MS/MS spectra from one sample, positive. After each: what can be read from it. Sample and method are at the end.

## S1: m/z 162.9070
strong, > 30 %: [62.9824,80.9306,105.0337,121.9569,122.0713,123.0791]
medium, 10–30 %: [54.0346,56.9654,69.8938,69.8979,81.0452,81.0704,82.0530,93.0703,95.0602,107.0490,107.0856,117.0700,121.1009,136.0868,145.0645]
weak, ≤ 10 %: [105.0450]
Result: No confident match or formula. Elutes at 2013 s.

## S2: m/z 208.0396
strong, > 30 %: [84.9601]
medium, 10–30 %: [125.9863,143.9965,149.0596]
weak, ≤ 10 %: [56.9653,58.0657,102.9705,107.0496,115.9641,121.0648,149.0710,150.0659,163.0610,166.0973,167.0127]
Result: Likely inorganic or metal-containing ion. Elutes at 2014 s.

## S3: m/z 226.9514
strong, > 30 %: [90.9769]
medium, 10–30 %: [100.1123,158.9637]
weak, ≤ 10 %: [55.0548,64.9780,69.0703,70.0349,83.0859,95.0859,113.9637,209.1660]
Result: Likely salt cluster ion: C3H3O6Na4+. Elutes at 2015 s.

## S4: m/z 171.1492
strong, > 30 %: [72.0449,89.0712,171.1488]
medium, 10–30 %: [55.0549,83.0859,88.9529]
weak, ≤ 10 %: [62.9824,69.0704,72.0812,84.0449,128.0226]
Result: Tentatively 3-Cyclohexyl-1,1-dimethylurea, CN(C)C(=O)NC1CCCCC1 (C9H18N2O, [M+H]+). Elutes at 2016 s.
Peak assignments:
- 55.0549: C4H7+
- 72.0449: C3H6NO+ (C6H13N lost)
- 83.0859: C6H11+ (C3H8N2O lost)
- 84.0449: C4H6NO+ (C5H13N lost)
- 89.0712: C3H9N2O+ (C6H10 lost)
- 171.1488: C9H19N2O+ (precursor)
Possible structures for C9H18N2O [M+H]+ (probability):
- 3-Cyclohexyl-1,1-dimethylurea, CN(C)C(=O)NC1CCCCC1 (0.56)
- not listed (0.44)

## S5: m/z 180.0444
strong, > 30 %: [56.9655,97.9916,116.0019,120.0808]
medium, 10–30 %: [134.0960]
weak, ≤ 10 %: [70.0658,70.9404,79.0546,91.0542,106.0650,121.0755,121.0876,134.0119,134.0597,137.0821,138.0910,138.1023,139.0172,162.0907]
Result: Likely calcium adduct ion: CaC6H10N3O+. Elutes at 2017 s.

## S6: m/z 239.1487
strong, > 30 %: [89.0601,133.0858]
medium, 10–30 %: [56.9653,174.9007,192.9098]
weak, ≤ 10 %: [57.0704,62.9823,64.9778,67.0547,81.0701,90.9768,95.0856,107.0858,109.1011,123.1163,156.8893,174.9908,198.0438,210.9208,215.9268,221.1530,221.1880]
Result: Likely pentaethylene glycol, OCCOCCOCCOCCOCCO or a close isomer (C10H22O6, [M+H]+). Elutes at 2018 s.
Peak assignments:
- 57.0704: C4H9+
- 67.0547: C5H7+
- 81.0701: C6H9+
- 89.0601: C4H9O2+
- 95.0856: C7H11+
- 107.0858: C8H11+
- 109.1011: C8H13+
- 123.1163: C9H15+
- 133.0858: C6H13O3+
Possible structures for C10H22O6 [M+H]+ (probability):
- pentaethylene glycol, OCCOCCOCCOCCOCCO (0.43)
- not listed (0.57)

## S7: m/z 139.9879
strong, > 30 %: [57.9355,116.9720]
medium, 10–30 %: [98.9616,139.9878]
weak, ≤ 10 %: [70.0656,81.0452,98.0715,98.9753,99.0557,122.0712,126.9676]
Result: Likely inorganic or metal-containing ion. This scan alone may not settle the call. Elutes at 2018 s.

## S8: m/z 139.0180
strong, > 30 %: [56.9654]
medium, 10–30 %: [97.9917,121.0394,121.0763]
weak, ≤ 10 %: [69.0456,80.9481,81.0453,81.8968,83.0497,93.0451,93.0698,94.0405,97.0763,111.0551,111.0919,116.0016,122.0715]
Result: No annotation. Elutes at 2020 s.

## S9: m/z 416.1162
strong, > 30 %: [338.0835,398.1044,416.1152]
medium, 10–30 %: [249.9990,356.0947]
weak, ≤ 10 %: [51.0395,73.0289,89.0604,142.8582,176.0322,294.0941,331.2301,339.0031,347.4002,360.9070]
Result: Ion C15H23NNaO11+, likely [M+Na]+ of C15H23NO11; structure open. Elutes at 2020 s.

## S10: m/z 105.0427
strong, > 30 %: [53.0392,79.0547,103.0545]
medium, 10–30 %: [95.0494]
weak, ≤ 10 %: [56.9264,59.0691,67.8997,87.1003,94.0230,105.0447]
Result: No confident match or formula. Elutes at 2020 s.

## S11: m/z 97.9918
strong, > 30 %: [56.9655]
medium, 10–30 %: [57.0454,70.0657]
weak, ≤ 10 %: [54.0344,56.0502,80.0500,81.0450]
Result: Not annotated. Elutes at 2020 s.

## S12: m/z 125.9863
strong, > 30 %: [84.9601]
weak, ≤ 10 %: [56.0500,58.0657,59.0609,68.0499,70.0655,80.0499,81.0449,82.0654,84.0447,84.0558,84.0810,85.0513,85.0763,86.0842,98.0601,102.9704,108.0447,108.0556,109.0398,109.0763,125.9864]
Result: Unassigned. Elutes at 2021 s.

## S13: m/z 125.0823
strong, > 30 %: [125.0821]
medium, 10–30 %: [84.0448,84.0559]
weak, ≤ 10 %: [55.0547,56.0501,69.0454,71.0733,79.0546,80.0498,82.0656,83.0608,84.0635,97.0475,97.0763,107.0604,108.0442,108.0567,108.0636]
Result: Low-mass fragments fit 97.0763 C5H9N2+, 84.0559 C3H6N3+, 84.0448 C4H6NO+, 83.0608 C4H7N2+. Often a marker: 84.0448 (glutamate or glutamine fragment); isomers are possible. Elutes at 2021 s.

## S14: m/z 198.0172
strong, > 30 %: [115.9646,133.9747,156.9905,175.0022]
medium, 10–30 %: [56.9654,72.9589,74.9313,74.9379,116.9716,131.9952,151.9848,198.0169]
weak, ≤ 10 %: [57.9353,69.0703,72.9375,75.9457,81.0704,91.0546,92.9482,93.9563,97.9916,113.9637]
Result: Likely inorganic or metal-containing ion. Elutes at 2021 s.

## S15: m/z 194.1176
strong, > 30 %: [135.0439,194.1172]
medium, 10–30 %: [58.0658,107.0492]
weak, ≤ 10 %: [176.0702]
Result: Tentatively (4-carboxyphenyl)methyl-trimethylazanium, C[N+](C)(C)Cc1ccc(C(=O)O)cc1 (C11H16NO2, [M]+). Elutes at 2022 s.
Peak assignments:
- 58.0658: C3H8N+
- 107.0492: C7H7O+ (C4H9NO lost)
- 135.0439: C8H7O2+ (C3H9N lost)
- 194.1172: C11H16NO2+ (precursor)
Possible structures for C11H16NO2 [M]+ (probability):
- (4-carboxyphenyl)methyl-trimethylazanium, C[N+](C)(C)Cc1ccc(C(=O)O)cc1 (0.58)
- (3-carboxyphenyl)methyl-trimethylazanium, C[N+](C)(C)Cc1cccc(C(=O)O)c1 (0.06)
- not listed (0.36)

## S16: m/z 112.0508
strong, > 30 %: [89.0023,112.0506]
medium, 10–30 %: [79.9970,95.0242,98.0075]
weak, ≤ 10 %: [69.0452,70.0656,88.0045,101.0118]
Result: Ion formula probably C4H6N3O+. Some main peaks are unassigned, so the spectrum may be mixed. Elutes at 2022 s.

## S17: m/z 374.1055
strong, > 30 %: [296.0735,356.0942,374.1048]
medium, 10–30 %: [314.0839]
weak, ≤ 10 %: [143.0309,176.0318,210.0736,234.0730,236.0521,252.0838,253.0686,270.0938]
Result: Ion C13H21NNaO10+, likely [M+Na]+ of C13H21NO10; structure open. Elutes at 2023 s.

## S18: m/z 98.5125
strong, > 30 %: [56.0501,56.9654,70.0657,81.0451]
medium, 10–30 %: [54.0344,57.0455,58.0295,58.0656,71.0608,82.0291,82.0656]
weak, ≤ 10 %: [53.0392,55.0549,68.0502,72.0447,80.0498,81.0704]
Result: Unknown. Elutes at 2024 s.

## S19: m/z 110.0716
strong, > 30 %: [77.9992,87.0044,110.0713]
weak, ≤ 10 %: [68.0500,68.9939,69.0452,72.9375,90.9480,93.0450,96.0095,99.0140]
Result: Ion C5H8N3+, likely [M+H]+ of C5H7N3; structure open. Some main peaks are unassigned, so the spectrum may be mixed. Elutes at 2024 s.

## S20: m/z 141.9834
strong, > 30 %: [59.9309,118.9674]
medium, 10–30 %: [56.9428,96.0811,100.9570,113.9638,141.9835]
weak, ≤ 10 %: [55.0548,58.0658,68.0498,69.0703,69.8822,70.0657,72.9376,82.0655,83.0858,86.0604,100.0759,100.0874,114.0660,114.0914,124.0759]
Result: No annotation. Elutes at 2024 s.

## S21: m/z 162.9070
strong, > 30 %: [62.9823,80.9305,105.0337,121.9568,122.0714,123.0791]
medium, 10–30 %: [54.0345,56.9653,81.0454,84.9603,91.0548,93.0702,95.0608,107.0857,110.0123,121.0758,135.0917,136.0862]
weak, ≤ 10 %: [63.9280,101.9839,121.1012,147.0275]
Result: No confident match or formula. Elutes at 2024 s.

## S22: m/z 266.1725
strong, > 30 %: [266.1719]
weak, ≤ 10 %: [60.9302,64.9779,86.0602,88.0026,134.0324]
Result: Ion formula C13H25NNaO3+; adduct and structure open. This ion alone may not settle the call. Elutes at 2026 s.

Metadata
Acquired on: Q Exactive Plus
Method: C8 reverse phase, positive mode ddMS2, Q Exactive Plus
Run type: blank
Study: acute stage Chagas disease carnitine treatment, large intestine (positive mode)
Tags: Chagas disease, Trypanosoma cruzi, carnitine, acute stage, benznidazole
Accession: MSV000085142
